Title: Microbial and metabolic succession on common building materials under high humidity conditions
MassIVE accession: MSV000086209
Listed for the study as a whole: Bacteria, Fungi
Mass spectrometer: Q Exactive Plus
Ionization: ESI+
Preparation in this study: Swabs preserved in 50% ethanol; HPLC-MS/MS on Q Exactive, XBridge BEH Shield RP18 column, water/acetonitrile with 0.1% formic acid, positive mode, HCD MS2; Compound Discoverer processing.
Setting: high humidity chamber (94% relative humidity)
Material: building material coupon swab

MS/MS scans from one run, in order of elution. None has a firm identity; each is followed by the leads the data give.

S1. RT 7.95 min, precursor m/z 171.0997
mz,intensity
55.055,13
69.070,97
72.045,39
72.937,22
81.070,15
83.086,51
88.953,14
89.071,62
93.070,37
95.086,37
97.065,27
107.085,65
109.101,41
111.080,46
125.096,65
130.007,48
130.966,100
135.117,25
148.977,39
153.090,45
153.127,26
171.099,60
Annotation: Mass differences fit H2O to 153.090, CH2O2 to 125.096. Likely formula C9H14O3 ([M+H]+, ion C9H15O3+). This scan alone may not settle the call. Estimated probability 0.89.
Candidates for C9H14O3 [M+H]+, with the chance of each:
- 4-hydroxybut-2-enyl 2-methylbut-2-enoate, CC=C(C)C(=O)OCC=CCO: 0.18
- Myrotheciumone A, CC1C2CC(=O)OC2CC1(C)O: 0.04
- not listed: 0.78

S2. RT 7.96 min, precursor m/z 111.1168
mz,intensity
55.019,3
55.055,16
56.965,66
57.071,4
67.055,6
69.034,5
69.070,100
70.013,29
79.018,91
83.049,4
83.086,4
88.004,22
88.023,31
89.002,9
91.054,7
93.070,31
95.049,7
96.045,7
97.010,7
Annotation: Mass differences fit C3H6 to 69.070, C4H8 to 55.055. The ion is C8H15+. This scan alone may not settle the call. Much of the strong signal is not assigned to this ion.

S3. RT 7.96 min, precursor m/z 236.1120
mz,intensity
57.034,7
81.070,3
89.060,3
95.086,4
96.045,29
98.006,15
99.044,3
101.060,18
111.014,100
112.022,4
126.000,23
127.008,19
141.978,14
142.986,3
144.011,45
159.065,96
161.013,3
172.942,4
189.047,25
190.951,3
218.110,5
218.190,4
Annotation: The ion is C9H18NO6+. Much of the strong signal is not assigned to this ion.

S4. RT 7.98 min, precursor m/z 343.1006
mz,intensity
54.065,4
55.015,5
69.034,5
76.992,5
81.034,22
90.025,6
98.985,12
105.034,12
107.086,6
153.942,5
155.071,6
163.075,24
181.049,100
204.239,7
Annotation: Mass differences fit C6H10O5 to 181.049. Tentatively COc1cc(C(=O)OCC2OC(O)C(O)C(O)C2O)cc(OC)c1O or a related isomer (C15H20O10, [M+H-H2O]+). Estimated probability 0.70.
Candidates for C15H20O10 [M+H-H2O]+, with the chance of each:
- COc1cc(C(=O)OCC2OC(O)C(O)C(O)C2O)cc(OC)c1O: 0.70
- not listed: 0.30

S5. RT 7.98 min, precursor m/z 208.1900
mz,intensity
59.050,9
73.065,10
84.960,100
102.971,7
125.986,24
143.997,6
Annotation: Ion formula probably C10H26NO3+. This scan alone may not settle the call. Much of the strong signal is not assigned to this ion.

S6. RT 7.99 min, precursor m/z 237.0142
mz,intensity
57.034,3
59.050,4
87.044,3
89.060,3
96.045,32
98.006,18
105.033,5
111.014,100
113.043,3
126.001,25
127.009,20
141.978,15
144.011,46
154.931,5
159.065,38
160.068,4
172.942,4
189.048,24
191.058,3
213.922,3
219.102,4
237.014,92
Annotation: Ion formula probably C10H9N2OS2+. Class: Pyridines and derivatives. Estimated probability 0.64.
Candidates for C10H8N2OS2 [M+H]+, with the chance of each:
- 1-oxido-2-(pyridin-2-yldisulfanyl)pyridin-1-ium, [O-][n+]1ccccc1SSc1ccccn1: 0.16
- 2-pyridin-2-ylsulfinylsulfanylpyridine, [O-][S+](Sc1ccccn1)c1ccccn1: 0.07
- not listed: 0.77

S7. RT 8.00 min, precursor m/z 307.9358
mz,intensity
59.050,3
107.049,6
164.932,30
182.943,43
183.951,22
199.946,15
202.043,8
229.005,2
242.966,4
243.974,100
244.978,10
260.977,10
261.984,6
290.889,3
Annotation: Likely inorganic or metal-containing ion. Estimated probability 0.80.

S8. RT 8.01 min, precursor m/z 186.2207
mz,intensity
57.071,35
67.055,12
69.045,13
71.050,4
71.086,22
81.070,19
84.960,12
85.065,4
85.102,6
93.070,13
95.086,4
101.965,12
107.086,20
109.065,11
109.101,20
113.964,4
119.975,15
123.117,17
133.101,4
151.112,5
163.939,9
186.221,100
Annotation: The ion is C12H28N+.

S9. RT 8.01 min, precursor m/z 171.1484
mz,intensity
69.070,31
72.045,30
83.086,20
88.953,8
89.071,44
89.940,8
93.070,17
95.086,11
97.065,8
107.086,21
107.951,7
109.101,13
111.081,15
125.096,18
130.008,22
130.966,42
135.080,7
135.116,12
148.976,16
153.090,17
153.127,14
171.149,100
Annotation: Tentatively 3-Cyclohexyl-1,1-dimethylurea, CN(C)C(=O)NC1CCCCC1 or a related isomer (C9H18N2O, [M+H]+). Estimated probability 0.53.
Candidates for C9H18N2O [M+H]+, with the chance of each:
- 3-Cyclohexyl-1,1-dimethylurea, CN(C)C(=O)NC1CCCCC1: 0.40
- not listed: 0.60

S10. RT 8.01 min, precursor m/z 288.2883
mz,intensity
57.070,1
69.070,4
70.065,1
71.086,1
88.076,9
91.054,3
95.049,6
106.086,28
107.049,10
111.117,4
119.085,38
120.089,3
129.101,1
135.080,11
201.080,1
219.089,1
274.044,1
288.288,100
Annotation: The ion is C17H38NO2+.

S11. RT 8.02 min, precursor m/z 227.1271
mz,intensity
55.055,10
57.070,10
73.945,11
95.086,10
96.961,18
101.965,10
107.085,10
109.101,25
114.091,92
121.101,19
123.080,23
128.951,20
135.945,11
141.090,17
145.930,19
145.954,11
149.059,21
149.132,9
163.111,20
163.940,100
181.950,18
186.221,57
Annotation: Mass differences fit CH2O2 + H2O to 163.111. Likely formula C12H18O4 ([M+H]+, ion C12H19O4+). Much of the strong signal is not assigned to this ion.

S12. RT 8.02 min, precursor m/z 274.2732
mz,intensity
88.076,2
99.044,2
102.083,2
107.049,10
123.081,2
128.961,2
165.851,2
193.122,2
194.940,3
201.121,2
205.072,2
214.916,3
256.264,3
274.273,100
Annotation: Mass differences fit H2O to 256.264. The ion is C16H36NO2+.

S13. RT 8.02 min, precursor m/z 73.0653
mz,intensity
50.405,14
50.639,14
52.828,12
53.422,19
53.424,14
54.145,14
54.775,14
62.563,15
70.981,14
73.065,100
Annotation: The ion is C4H9O+. This scan alone may not settle the call.

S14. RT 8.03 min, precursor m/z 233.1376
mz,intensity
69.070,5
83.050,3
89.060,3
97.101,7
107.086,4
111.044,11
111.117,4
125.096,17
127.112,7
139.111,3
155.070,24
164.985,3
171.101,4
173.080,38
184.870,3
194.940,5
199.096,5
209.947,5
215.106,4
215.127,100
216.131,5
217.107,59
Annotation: Mass differences fit H2O to 215.127. Likely formula C11H20O5 ([M+H]+, ion C11H21O5+). Estimated probability 0.82.

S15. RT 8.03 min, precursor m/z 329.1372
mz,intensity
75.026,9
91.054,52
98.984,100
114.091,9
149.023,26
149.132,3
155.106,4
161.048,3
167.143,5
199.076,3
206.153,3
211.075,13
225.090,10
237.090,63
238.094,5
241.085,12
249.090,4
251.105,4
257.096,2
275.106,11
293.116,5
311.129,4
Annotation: Mass differences fit 3 H2O to 275.106. Likely formula C19H20O5 ([M+H]+, ion C19H21O5+). Estimated probability 0.86.
Candidates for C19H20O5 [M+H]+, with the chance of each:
- Casuarinondiol, O=C1CCC(O)Cc2ccc(O)c(c2)-c2cc(ccc2O)CC1O: 0.18
- O=C1CCc2ccc(O)c(c2)-c2cc(ccc2O)CC(O)C(O)C1: 0.07
- O=C1CCc2ccc(O)c(c2)-c2cc(ccc2O)CC(O)CC1O: 0.04
- not listed: 0.71

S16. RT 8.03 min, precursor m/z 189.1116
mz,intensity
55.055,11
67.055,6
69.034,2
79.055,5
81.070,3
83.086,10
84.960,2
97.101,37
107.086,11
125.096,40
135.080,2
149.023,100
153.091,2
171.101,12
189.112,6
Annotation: Mass differences fit H2O to 171.101, CH2O2 + H2O to 125.096. [M+H]+ of C9H16O4; best candidate, uncertain: Azelaic acid, O=C(O)CCCCCCCC(=O)O. Class: Fatty Acyls. Estimated probability 0.64.
Candidates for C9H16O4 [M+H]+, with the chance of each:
- Azelaic acid, O=C(O)CCCCCCCC(=O)O: 0.64
- not listed: 0.36

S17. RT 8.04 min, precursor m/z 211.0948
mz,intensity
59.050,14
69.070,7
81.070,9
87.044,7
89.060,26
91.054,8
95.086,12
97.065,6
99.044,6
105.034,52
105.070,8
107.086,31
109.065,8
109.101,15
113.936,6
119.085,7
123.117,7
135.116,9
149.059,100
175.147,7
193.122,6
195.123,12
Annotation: The ion is C9H16NaO4+. Another ion of the same compound would help confirm this. Estimated probability 0.90.

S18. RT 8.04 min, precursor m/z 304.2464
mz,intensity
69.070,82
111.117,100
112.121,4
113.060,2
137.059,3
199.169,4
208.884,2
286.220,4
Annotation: [M+NH4]+ of C16H30O4, probably 2,2,4-Trimethyl-1,3-pentadienol diisobutyrate, CC(C)C(=O)OCC(C)(C)C(OC(=O)C(C)C)C(C)C. Class: Carboxylic acids and derivatives. Estimated probability 0.87.
Candidates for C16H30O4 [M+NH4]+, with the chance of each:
- 2,2,4-Trimethyl-1,3-pentadienol diisobutyrate, CC(C)C(=O)OCC(C)(C)C(OC(=O)C(C)C)C(C)C: 0.87
- not listed: 0.13

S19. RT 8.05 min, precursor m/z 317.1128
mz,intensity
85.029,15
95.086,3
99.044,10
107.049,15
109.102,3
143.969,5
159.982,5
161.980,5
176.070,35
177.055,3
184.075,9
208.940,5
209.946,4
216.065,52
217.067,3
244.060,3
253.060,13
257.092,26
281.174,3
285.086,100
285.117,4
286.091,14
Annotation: Mass differences fit CH4O to 285.086, C2H4O2 to 257.092. Ion formula probably C16H17N2O5+. This spectrum alone may not be enough to confirm it. Estimated probability 0.68.
Candidates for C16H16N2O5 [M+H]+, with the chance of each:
- O=C(O)CCC(NC(=O)C=Cc1c[nH]c2ccccc12)C(=O)O (in silico): 0.08
- O=C(O)CCC(NC(=O)C=Cc1cc2ccccc2[nH]1)C(=O)O (in silico): 0.03
- not listed: 0.89

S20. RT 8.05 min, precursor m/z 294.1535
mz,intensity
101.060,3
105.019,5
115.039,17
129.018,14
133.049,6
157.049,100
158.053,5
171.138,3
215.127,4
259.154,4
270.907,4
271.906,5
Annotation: [M+NH4]+ of C12H20O7, probably Triethyl citrate, CCOC(=O)CC(O)(CC(=O)OCC)C(=O)OCC. Class: Carboxylic acids and derivatives. Estimated probability 0.87.
Candidates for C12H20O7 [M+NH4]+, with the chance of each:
- Triethyl citrate, CCOC(=O)CC(O)(CC(=O)OCC)C(=O)OCC: 0.87
- not listed: 0.13

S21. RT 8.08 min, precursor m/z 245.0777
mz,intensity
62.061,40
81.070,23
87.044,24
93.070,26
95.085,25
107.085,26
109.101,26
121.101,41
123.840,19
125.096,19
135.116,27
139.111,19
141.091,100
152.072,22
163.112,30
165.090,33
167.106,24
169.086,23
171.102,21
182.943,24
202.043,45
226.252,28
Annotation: Likely formula C12H14O4 ([M+Na]+, ion C12H14NaO4+). Estimated probability 0.73.
Candidates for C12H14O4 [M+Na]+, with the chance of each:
- dimecrotic acid, COc1ccc(C(C)=CC(=O)O)c(OC)c1: 0.33
- 5-(4-methoxyphenyl)-5-oxopentanoic acid, COc1ccc(C(=O)CCCC(=O)O)cc1: 0.05
- 2,4-dihydroxy-5-(3-methylbut-3-enyl)benzoic acid, C=C(C)CCc1cc(C(=O)O)c(O)cc1O: 0.03
- not listed: 0.59

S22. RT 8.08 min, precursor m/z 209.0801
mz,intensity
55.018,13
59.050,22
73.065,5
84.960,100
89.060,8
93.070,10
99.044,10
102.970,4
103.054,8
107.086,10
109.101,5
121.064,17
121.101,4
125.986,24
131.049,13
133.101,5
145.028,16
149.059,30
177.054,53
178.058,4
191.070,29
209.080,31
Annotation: Mass differences fit H2O to 191.070, CH4O to 177.054, C2H4O2 to 149.059. The ion is C11H13O4+. Estimated probability 1.00.
Candidates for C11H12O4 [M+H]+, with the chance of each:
- Sinapaldehyde, COc1cc(C=CC=O)cc(OC)c1O: 0.19
- Methyl ferulate, COC(=O)C=Cc1ccc(O)c(OC)c1: 0.06
- not listed: 0.75
